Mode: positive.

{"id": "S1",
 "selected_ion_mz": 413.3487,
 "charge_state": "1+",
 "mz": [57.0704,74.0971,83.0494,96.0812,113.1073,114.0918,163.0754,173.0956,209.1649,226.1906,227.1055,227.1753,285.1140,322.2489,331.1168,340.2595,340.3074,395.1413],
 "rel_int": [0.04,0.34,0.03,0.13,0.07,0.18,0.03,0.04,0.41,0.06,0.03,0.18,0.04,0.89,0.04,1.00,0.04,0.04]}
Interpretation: C22H45N4O3+; most likely C22H44N4O3 as [M+H]+. No structure assigned. This scan alone may not settle the call. Estimated probability 0.88. Eluted at 189 s.
Peak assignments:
- 57.0704 C4H9+
- 74.0971 C4H12N+
- 96.0812 C6H10N+
- 113.1073 C6H13N2+
- 114.0918 C6H12NO+
- 209.1649 C12H21N2O+
- 227.1753 C12H23N2O2+
- 340.2595 C18H34N3O3+

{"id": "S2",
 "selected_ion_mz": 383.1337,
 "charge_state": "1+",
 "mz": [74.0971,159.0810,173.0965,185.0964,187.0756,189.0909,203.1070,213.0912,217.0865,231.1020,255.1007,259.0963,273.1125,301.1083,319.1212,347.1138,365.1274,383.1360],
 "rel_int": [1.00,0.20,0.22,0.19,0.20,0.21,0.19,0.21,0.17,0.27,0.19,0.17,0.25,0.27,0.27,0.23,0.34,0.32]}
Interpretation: C18H23O9+; most likely C18H22O9 as [M+H]+. No structure assigned. Estimated probability 0.91. Eluted at 173 s.
Peak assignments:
- 159.0810 C11H11O+
- 173.0965 C12H13O+
- 185.0964 C13H13O+
- 187.0756 C12H11O2+
- 189.0909 C12H13O2+
- 203.1070 C13H15O2+
- 213.0912 C14H13O2+
- 217.0865 C13H13O3+
- 231.1020 C14H15O3+
- 259.0963 C15H15O4+
- 273.1125 C16H17O4+
- 301.1083 C17H17O5+
- 347.1138 C18H19O7+
- 383.1360 C18H23O9+ precursor

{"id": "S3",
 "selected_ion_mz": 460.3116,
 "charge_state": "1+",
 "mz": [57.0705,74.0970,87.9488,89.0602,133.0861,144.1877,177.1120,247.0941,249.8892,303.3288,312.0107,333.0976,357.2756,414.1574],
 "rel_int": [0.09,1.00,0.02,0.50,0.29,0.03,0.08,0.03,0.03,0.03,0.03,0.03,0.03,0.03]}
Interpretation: Ion formula probably C20H46NO10+. Estimated probability 0.57. Eluted at 186 s.
Peak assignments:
- 57.0705 C4H9+
- 89.0602 C4H9O2+
- 133.0861 C6H13O3+
- 177.1120 C8H17O4+

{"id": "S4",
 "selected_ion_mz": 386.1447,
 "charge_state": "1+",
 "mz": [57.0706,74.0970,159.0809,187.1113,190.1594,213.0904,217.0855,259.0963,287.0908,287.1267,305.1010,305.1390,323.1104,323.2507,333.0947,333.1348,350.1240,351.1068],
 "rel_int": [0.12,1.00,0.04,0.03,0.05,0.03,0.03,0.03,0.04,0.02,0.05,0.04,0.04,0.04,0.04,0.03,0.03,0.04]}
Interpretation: Ion formula probably C17H24NO9+. This scan alone may not settle the call. Estimated probability 0.87. Eluted at 187 s.
Peak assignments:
- 57.0706 C4H9+
- 190.1594 C13H20N+

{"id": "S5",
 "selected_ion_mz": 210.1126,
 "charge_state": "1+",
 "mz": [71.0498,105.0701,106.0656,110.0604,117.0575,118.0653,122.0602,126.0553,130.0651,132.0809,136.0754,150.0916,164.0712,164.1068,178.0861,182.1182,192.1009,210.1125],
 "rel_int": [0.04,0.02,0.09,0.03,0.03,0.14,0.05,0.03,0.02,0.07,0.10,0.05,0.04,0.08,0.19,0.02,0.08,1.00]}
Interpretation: C11H16NO3+; most likely C11H15NO3 as [M+H]+. No structure assigned. Estimated probability 0.71. Eluted at 187 s.
Peak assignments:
- 71.0498 C4H7O+
- 105.0701 C8H9+
- 106.0656 C7H8N+
- 110.0604 C6H8NO+
- 117.0575 C8H7N+•
- 118.0653 C8H8N+
- 122.0602 C7H8NO+
- 126.0553 C6H8NO2+
- 130.0651 C9H8N+
- 132.0809 C9H10N+
- 136.0754 C8H10NO+
- 150.0916 C9H12NO+
- 164.0712 C9H10NO2+
- 164.1068 C10H14NO+
- 178.0861 C10H12NO2+
- 182.1182 C10H16NO2+
- 210.1125 C11H16NO3+ precursor
Chance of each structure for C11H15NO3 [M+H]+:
- methyl 5-(1-oxidopyridin-1-ium-3-yl)pentanoate, COC(=O)CCCCc1ccc[n+]([O-])c1 0.30
- none of these 0.70

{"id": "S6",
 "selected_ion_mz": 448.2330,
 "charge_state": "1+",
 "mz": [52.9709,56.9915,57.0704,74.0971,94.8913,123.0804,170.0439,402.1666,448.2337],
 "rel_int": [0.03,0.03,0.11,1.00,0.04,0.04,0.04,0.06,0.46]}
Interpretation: Formula candidates: C24H34NO7+ (score 0.52, explains 61%). Under C24H34NO7+: fragment formulas: 123.0804 C8H11O+, 57.0704 C4H9+. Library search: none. Eluted at 189 s.

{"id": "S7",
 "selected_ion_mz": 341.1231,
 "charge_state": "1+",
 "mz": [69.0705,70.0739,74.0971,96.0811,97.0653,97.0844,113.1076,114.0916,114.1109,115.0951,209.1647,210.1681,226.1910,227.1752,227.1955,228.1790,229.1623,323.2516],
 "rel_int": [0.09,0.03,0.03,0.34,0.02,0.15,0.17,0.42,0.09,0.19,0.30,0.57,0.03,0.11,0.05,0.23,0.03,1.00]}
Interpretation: Ion formula probably C16H21O8+. This scan alone may not settle the call. Some main peaks are unassigned, so the spectrum may be mixed. Eluted at 181 s.

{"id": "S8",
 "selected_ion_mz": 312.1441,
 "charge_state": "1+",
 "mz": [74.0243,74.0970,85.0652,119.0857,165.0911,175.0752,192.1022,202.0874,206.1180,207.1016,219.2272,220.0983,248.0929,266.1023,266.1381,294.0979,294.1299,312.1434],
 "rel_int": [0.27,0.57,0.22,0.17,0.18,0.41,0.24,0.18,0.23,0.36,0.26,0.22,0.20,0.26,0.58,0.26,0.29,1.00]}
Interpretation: C15H22NO6+; most likely C15H21NO6 as [M+H]+. No structure assigned. Estimated probability 0.94. Eluted at 166 s.
Peak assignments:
- 74.0243 C2H4NO2+
- 74.0970 C4H12N+
- 85.0652 C5H9O+
- 119.0857 C9H11+
- 165.0911 C10H13O2+
- 175.0752 C11H11O2+
- 192.1022 C11H14NO2+
- 202.0874 C12H12NO2+
- 206.1180 C12H16NO2+
- 207.1016 C12H15O3+
- 220.0983 C12H14NO3+
- 248.0929 C13H14NO4+
- 266.1023 C13H16NO5+
- 312.1434 C15H22NO6+ precursor
Chance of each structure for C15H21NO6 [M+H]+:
- Domoic acid, CC(=CC=CC(C)C(=O)O)C1CNC(C(=O)O)C1CC(=O)O 0.40
- none of these 0.60

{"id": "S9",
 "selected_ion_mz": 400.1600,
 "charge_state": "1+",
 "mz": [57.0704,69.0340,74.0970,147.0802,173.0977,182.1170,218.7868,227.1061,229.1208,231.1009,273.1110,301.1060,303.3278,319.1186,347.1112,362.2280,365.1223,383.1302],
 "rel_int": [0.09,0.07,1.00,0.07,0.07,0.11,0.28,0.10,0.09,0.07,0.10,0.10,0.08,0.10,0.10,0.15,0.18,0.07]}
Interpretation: Ion formula probably C18H26NO9+. Estimated probability 0.54. Eluted at 182 s.
Peak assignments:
- 57.0704 C4H9+
- 69.0340 C4H5O+
- 147.0802 C10H11O+
- 319.1186 C17H19O6+

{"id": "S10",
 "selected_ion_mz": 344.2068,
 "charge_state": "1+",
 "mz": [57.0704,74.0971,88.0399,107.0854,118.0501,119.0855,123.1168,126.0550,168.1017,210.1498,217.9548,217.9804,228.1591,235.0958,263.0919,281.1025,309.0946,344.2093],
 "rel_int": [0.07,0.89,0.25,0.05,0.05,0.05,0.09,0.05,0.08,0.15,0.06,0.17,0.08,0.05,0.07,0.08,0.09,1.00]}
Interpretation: Ion formula probably C17H30NO6+. This scan alone may not settle the call. Estimated probability 0.78. Eluted at 172 s.
Peak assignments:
- 57.0704 C4H9+
- 74.0971 C4H12N+
- 88.0399 C3H6NO2+
- 107.0854 C8H11+
- 118.0501 C4H8NO3+
- 119.0855 C9H11+
- 123.1168 C9H15+
- 126.0550 C6H8NO2+
- 168.1017 C9H14NO2+
- 210.1498 C12H20NO2+
- 228.1591 C12H22NO3+
- 344.2093 C17H30NO6+ precursor

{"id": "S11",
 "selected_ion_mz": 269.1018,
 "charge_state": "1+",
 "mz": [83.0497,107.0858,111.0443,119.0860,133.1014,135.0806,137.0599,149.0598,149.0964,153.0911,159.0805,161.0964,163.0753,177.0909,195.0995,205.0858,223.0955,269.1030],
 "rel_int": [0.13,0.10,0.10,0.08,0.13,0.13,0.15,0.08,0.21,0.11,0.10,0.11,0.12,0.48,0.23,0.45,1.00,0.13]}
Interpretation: C13H17O6+; most likely C13H16O6 as [M+H]+. No structure assigned. Estimated probability 0.85. Eluted at 180 s.
Peak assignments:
- 83.0497 C5H7O+
- 107.0858 C8H11+
- 111.0443 C6H7O2+
- 119.0860 C9H11+
- 133.1014 C10H13+
- 135.0806 C9H11O+
- 137.0599 C8H9O2+
- 149.0598 C9H9O2+
- 149.0964 C10H13O+
- 153.0911 C9H13O2+
- 159.0805 C11H11O+
- 161.0964 C11H13O+
- 163.0753 C10H11O2+
- 177.0909 C11H13O2+
- 205.0858 C12H13O3+
- 269.1030 C13H17O6+ precursor

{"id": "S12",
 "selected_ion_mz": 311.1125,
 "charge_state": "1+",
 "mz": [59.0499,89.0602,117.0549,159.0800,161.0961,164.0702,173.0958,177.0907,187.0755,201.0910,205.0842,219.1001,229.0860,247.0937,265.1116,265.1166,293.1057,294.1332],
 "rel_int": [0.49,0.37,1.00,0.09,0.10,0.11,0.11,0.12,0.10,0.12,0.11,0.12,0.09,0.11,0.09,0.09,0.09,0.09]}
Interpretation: C15H19O7+; most likely C15H18O7 as [M+H]+. No structure assigned. Estimated probability 0.82. Eluted at 178 s.
Peak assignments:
- 59.0499 C3H7O+
- 89.0602 C4H9O2+
- 117.0549 C5H9O3+
- 159.0800 C11H11O+
- 161.0961 C11H13O+
- 173.0958 C12H13O+
- 177.0907 C11H13O2+
- 187.0755 C12H11O2+
- 201.0910 C13H13O2+
- 229.0860 C14H13O3+

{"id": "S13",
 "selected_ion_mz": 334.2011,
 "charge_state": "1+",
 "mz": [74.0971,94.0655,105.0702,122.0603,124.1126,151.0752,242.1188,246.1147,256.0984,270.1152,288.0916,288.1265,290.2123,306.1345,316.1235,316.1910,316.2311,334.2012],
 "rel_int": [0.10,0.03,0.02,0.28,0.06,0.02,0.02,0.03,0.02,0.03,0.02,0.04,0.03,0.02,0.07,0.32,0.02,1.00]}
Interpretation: C19H28NO4+; most likely C19H27NO4 as [M+H]+. No structure assigned. Estimated probability 0.73. Eluted at 185 s.
Peak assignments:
- 74.0971 C4H12N+
- 94.0655 C6H8N+
- 105.0702 C8H9+
- 122.0603 C7H8NO+
- 124.1126 C8H14N+
- 151.0752 C9H11O2+
- 290.2123 C18H28NO2+
- 316.1910 C19H26NO3+
- 334.2012 C19H28NO4+ precursor

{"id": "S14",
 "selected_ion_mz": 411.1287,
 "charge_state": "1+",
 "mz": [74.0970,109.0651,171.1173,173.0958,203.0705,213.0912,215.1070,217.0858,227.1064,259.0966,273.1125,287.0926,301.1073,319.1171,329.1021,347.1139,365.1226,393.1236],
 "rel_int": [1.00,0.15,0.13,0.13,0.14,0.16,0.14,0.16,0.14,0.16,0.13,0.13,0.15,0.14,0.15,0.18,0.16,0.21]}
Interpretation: C19H23O10+; most likely C19H22O10 as [M+H]+. No structure assigned. Estimated probability 0.92. Eluted at 193 s.
Peak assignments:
- 109.0651 C7H9O+
- 171.1173 C13H15+
- 173.0958 C12H13O+
- 203.0705 C12H11O3+
- 213.0912 C14H13O2+
- 215.1070 C14H15O2+
- 217.0858 C13H13O3+
- 227.1064 C15H15O2+
- 259.0966 C15H15O4+
- 273.1125 C16H17O4+
- 287.0926 C16H15O5+
- 301.1073 C17H17O5+
- 329.1021 C18H17O6+
- 347.1139 C18H19O7+

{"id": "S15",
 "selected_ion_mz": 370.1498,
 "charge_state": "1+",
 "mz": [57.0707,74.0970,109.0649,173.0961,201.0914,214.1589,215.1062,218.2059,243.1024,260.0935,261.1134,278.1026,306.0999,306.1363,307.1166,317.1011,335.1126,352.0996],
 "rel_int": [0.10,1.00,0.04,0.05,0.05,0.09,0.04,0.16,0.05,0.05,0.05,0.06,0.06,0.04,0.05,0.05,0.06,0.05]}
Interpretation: Ion formula probably C17H24NO8+. Estimated probability 0.81. Eluted at 177 s.
Peak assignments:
- 57.0707 C4H9+
- 74.0970 C4H12N+
- 109.0649 C7H9O+
- 173.0961 C12H13O+
- 201.0914 C13H13O2+
- 214.1589 C15H20N+
- 243.1024 C15H15O3+
- 261.1134 C15H17O4+
- 278.1026 C14H16NO5+
- 335.1126 C17H19O7+

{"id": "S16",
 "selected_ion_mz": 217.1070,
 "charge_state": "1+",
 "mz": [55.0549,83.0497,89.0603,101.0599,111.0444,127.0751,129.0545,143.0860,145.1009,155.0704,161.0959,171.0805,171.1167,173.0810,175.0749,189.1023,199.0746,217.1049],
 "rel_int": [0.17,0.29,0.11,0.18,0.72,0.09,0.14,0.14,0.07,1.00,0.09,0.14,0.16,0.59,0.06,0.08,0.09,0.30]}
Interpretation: C10H17O5+; most likely C10H16O5 as [M+H]+. No structure assigned. Estimated probability 0.85. Eluted at 166 s.
Peak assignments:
- 55.0549 C4H7+
- 83.0497 C5H7O+
- 89.0603 C4H9O2+
- 101.0599 C5H9O2+
- 111.0444 C6H7O2+
- 127.0751 C7H11O2+
- 129.0545 C6H9O3+
- 155.0704 C8H11O3+
- 173.0810 C8H13O4+
Chance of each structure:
- Lactone G (AA-DEG), O=C1CCCCC(=O)OCCOCCO1 as [M+H]+ 0.30
- bis(2-hydroxyethyl) hexanedioate, O=C(CCCCC(=O)OCCO)OCCO as [M+H-H2O]+ 0.14
- none of these 0.56

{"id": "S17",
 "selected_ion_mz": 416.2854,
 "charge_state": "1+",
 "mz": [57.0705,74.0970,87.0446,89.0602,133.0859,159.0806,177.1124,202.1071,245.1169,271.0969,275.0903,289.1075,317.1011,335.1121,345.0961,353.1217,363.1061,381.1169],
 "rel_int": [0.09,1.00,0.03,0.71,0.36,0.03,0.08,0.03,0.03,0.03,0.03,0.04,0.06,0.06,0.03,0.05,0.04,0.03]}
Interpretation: Ion formula probably C18H42NO9+. Estimated probability 0.50. Eluted at 170 s.
Peak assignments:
- 57.0705 C4H9+
- 89.0602 C4H9O2+
- 133.0859 C6H13O3+
- 177.1124 C8H17O4+

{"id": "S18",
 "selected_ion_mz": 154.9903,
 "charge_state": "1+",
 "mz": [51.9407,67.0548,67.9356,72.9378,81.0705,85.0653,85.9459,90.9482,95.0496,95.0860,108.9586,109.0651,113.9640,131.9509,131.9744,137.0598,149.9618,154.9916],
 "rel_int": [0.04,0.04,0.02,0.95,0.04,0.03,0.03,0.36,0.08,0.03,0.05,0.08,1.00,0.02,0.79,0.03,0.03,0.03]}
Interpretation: Reads as inorganic or metal-containing ion. Estimated probability 0.80. Eluted at 172 s.

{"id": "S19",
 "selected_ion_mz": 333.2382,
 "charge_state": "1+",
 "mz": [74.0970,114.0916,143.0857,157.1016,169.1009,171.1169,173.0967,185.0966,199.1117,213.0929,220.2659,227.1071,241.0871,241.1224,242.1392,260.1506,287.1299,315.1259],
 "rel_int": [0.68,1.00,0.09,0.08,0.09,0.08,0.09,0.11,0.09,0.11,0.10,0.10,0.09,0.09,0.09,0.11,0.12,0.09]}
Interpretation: C16H33N2O5+; most likely C16H29NO5 as [M+NH4]+. No structure assigned. This scan alone may not settle the call. Estimated probability 0.81. Eluted at 182 s.
Peak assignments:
- 74.0970 C4H12N+
- 114.0916 C6H12NO+
- 143.0857 C11H11+
- 157.1016 C12H13+
- 169.1009 C13H13+
- 171.1169 C13H15+
- 173.0967 C12H13O+
- 260.1506 C12H22NO5+

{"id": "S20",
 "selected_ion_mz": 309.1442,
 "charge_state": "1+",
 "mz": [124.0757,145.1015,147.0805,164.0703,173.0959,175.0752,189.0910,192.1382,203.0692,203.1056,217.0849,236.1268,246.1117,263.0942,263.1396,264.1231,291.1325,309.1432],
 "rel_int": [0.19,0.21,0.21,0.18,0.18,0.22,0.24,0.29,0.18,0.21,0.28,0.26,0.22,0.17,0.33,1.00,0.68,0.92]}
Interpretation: Precursor loses CH3NO to 264.1231, CH2O2 to 263.1396. Small ions: 147.0805 C10H11O+, 145.1015 C11H13+, 124.0757 C7H10NO+. No confident formula. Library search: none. Eluted at 169 s.

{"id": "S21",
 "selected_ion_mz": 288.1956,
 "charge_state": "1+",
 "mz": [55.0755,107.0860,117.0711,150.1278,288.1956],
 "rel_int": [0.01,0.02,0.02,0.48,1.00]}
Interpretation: Ion formula probably C18H26NO2+. Estimated probability 0.86. Eluted at 182 s.
Peak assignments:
- 107.0860 C8H11+
- 150.1278 C10H16N+
- 288.1956 C18H26NO2+ precursor

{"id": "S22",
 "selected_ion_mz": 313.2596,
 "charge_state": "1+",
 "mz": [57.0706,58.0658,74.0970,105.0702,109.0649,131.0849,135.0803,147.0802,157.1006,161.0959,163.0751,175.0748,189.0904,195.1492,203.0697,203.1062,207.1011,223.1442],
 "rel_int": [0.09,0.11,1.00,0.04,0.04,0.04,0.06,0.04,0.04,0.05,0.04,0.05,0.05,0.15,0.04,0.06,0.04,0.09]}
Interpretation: Small ions: 74.0970 C4H12N+. Formula candidates: C16H33N4O2+ (score 0.13, explains 44%). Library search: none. Eluted at 180 s.

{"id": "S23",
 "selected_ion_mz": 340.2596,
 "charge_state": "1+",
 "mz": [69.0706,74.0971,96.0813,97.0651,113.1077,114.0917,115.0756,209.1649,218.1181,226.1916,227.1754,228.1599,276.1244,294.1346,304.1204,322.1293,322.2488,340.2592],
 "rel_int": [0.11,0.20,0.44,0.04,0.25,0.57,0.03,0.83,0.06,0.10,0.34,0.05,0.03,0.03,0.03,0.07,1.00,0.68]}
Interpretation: The ion is C18H34N3O3+. Likely class: Lactams. Estimated probability 0.99. Eluted at 190 s.
Peak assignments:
- 69.0706 C5H9+
- 74.0971 C4H12N+
- 96.0813 C6H10N+
- 113.1077 C6H13N2+
- 114.0917 C6H12NO+
- 209.1649 C12H21N2O+
- 226.1916 C12H24N3O+
- 227.1754 C12H23N2O2+
- 228.1599 C12H22NO3+
- 340.2592 C18H34N3O3+ precursor

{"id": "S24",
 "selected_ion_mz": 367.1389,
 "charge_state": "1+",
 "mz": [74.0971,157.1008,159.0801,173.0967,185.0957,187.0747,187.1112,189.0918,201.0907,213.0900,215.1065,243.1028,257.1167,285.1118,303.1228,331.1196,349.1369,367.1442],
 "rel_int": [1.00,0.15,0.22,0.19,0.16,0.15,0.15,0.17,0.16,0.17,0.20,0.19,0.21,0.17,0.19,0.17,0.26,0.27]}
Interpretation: Precursor loses 2 H2O to 331.1196, CH2O2 + H2O to 303.1228. Small ions: 74.0971 C4H12N+. No confident formula. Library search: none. Eluted at 178 s.

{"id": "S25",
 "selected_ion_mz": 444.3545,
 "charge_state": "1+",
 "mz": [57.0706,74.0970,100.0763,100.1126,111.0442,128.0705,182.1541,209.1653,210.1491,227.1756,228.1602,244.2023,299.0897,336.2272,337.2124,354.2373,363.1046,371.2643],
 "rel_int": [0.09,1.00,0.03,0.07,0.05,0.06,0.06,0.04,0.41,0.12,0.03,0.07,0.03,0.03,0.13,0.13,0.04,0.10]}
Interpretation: Small ions: 100.1126 C6H14N+, 74.0970 C4H12N+. No confident formula. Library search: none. Eluted at 166 s.

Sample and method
Source given for the study: environmental samples
Mass spectrometer: Q Exactive
Study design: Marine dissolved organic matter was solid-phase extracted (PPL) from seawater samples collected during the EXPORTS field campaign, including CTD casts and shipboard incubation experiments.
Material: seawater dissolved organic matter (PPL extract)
Setting: shipboard incubation experiment
Method: LC-MS/MS positive mode, Q Exactive
Dataset: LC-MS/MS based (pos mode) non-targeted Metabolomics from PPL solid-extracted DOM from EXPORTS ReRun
Tags: dom, EXPORTS, Marine Metabolomics
Accession: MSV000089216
